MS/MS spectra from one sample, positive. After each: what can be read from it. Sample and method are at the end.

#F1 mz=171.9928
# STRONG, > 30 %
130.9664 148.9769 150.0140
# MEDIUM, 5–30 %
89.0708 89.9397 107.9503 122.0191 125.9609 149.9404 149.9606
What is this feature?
Reads as inorganic or metal-containing ion. This scan alone may not settle the call. Confidence 0.78. Retention time: 40 s.

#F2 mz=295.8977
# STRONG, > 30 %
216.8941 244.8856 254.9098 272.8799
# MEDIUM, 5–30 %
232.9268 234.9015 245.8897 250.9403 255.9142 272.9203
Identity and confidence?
Reads as inorganic or metal-containing ion. Confidence 0.80. Retention time: 41 s.

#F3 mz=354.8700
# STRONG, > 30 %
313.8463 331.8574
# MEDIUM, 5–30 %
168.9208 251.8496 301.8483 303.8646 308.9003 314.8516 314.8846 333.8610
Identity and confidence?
Reads as inorganic or metal-containing ion. Confidence 0.80. Retention time: 41 s.

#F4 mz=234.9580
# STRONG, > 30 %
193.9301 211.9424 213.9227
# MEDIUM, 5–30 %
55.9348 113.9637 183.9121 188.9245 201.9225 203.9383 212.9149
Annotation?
Reads as inorganic or metal-containing ion. Confidence 0.80. Retention time: 43 s.

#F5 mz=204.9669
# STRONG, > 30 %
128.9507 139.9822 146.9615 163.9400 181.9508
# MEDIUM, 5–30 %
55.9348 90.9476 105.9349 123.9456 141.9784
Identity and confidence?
Reads as inorganic or metal-containing ion. Confidence 0.80. Retention time: 44 s.

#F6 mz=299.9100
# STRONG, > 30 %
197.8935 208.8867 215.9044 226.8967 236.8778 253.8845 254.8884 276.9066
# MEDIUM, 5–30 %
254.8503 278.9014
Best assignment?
Reads as inorganic or metal-containing ion. Confidence 0.80. Retention time: 45 s.

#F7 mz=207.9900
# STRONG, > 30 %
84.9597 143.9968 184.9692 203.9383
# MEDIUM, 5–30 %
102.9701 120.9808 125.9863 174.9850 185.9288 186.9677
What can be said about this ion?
Reads as inorganic or metal-containing ion. Confidence 0.80. Retention time: 45 s.

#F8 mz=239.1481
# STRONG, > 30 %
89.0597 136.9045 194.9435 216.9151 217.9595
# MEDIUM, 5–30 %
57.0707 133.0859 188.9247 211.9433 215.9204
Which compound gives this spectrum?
The ion is C10H23O6+. This scan alone may not settle the call. Some main peaks are unassigned, so the spectrum may be mixed. Retention time: 46 s.

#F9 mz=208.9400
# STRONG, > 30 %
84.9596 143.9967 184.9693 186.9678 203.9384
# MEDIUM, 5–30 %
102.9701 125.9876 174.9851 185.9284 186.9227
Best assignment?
Reads as inorganic or metal-containing ion. This scan alone may not settle the call. Confidence 0.78. Retention time: 46 s.

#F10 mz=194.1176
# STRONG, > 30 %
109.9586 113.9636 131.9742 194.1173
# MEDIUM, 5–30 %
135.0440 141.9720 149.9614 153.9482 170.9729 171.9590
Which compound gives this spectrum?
Tentative composition C11H16NO2+. Some main peaks are unassigned, so the spectrum may be mixed. Retention time: 47 s.

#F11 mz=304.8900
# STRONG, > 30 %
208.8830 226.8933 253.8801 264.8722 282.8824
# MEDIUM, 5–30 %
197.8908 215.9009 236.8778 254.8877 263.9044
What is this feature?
Reads as inorganic or metal-containing ion. Confidence 0.80. Retention time: 48 s.

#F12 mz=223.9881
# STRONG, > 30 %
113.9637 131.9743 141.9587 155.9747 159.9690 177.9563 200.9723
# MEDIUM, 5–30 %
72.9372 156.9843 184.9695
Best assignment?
Reads as inorganic or metal-containing ion. Confidence 0.80. Retention time: 49 s.

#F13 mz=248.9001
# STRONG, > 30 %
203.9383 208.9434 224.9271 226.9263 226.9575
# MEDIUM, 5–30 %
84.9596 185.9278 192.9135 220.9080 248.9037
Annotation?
Reads as inorganic or metal-containing ion. Confidence 0.80. Retention time: 53 s.

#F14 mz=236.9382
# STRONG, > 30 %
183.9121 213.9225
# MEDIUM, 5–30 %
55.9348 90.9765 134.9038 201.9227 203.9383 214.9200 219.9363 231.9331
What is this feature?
Reads as inorganic or metal-containing ion. Confidence 0.80. Retention time: 53 s.

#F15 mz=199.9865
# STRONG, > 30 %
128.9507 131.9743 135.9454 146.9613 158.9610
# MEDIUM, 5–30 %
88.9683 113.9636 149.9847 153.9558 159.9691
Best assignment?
Reads as inorganic or metal-containing ion. Confidence 0.80. Retention time: 54 s.

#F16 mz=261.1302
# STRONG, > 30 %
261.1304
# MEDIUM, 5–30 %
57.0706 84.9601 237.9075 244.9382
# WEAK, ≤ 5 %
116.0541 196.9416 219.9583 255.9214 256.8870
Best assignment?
Reads as inorganic or metal-containing ion. Confidence 0.80. Retention time: 54 s.

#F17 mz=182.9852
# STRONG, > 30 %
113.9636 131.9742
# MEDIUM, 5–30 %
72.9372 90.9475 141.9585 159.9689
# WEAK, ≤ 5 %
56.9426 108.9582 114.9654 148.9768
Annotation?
Reads as inorganic or metal-containing ion. Confidence 0.80. Retention time: 56 s.

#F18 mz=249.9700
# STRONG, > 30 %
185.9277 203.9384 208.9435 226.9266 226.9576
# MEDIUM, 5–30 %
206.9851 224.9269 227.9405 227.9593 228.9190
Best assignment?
Reads as inorganic or metal-containing ion. Confidence 0.80. Retention time: 56 s.

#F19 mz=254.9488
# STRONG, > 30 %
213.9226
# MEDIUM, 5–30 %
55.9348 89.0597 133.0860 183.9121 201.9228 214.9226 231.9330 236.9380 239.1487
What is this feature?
Reads as inorganic or metal-containing ion. Confidence 0.80. Retention time: 56 s.

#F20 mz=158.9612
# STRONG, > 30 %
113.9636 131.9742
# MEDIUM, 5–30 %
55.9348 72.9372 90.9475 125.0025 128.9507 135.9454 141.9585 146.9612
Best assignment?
Reads as inorganic or metal-containing ion. Confidence 0.80. Retention time: 57 s.

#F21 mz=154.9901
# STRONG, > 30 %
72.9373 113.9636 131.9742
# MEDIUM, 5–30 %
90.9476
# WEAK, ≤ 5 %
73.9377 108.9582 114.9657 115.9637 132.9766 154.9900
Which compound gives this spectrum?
Reads as inorganic or metal-containing ion. Confidence 0.80. Retention time: 57 s.

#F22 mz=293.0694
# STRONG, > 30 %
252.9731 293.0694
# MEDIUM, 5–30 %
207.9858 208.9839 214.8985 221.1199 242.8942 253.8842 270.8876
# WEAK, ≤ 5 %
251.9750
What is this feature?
No formula scored well. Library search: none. Retention time: 57 s.

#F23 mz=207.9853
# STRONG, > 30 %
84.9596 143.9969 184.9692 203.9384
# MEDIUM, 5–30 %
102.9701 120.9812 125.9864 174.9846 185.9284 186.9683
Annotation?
Reads as inorganic or metal-containing ion. Confidence 0.80. Retention time: 57 s.

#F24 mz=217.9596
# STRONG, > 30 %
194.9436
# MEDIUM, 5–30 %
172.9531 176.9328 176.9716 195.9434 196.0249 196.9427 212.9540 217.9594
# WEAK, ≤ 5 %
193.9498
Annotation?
Reads as inorganic or metal-containing ion. Confidence 0.80. Retention time: 58 s.

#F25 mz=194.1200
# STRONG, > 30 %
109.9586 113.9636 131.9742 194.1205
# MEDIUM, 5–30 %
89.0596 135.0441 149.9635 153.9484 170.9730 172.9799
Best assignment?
No formula scored well. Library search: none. Retention time: 58 s.

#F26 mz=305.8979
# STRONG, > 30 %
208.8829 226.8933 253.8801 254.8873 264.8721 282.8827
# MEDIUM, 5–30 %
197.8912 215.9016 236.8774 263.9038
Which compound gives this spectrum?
Reads as inorganic or metal-containing ion. Confidence 0.80. Retention time: 58 s.

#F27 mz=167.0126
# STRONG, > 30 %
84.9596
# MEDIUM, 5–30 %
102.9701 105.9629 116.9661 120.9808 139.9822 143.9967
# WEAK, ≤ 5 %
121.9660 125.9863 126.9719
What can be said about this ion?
Reads as inorganic or metal-containing ion. Confidence 0.80. Retention time: 59 s.

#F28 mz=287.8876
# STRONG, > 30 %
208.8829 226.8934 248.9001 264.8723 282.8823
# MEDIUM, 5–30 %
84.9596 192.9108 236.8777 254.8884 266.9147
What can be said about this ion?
Reads as inorganic or metal-containing ion. Confidence 0.80. Retention time: 59 s.

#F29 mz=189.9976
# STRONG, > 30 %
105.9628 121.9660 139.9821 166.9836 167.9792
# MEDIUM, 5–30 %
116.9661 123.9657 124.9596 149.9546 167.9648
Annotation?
Reads as inorganic or metal-containing ion. Confidence 0.80. Retention time: 59 s.

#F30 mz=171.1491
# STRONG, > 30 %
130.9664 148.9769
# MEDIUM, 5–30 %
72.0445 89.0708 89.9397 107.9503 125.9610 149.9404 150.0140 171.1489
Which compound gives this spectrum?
Tentative composition C9H19N2O+. This scan alone may not settle the call. Some main peaks are unassigned, so the spectrum may be mixed. Retention time: 59 s.

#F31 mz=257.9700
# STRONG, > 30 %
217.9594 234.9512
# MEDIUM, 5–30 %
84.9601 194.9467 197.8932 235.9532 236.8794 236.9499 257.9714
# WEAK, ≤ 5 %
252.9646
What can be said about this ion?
Reads as inorganic or metal-containing ion. Confidence 0.80. Retention time: 60 s.

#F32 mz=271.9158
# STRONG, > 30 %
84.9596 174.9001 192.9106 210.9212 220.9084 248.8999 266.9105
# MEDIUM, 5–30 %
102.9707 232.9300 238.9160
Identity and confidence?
Reads as inorganic or metal-containing ion. Confidence 0.80. Retention time: 60 s.

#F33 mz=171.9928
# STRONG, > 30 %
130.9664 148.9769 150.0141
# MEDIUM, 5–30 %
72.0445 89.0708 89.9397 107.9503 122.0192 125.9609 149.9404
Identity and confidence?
Likely iron adduct ion: FeC4H8N2O2+. This scan alone may not settle the call. Confidence 0.94. Retention time: 60 s.

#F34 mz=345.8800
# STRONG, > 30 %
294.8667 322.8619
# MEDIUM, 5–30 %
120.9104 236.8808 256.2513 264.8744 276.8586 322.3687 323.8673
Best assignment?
Reads as inorganic or metal-containing ion. Confidence 0.80. Retention time: 64 s.

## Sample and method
MS platform: Q Exactive
Method: C18 RP-UHPLC, positive mode, Q Exactive
Run type: blank
Data set: ONR HumanStudy
Repository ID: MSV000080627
